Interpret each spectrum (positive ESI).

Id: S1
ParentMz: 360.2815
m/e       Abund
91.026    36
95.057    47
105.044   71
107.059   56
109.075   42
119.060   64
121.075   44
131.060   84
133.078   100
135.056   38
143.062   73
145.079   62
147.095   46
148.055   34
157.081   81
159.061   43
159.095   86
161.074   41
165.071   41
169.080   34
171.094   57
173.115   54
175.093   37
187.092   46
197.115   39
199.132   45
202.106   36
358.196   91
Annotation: Fragments with one fitting formula: 119.060 C7H7N2+. No confident formula. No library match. tR 2.8 min.

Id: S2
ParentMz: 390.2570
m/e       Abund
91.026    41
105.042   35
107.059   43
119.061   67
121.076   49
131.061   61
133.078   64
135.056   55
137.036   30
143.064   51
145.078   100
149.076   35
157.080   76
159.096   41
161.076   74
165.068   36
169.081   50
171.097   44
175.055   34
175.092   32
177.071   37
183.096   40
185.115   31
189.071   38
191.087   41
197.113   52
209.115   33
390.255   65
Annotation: No confident formula. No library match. tR 2.7 min.

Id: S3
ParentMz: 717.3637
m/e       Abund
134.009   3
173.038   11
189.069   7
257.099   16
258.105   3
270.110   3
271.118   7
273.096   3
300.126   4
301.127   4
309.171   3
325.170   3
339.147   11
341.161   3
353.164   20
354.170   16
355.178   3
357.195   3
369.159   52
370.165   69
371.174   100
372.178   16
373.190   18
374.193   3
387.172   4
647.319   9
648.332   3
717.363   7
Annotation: Ranked ion formulas (unconfirmed): C34H57N2O12S+ 0.29. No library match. tR 2.4 min.

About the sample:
Source: Sarcophyton glaucum
Mass spectrometer: maXis
Preparation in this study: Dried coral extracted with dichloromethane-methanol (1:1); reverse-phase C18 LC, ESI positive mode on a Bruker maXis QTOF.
Material: soft coral, dried
Method: C18 reverse phase, ESI positive, maXis
Extract: dichloromethane-methanol (1:1)
Setting: marine, 5-30 m depth
Title: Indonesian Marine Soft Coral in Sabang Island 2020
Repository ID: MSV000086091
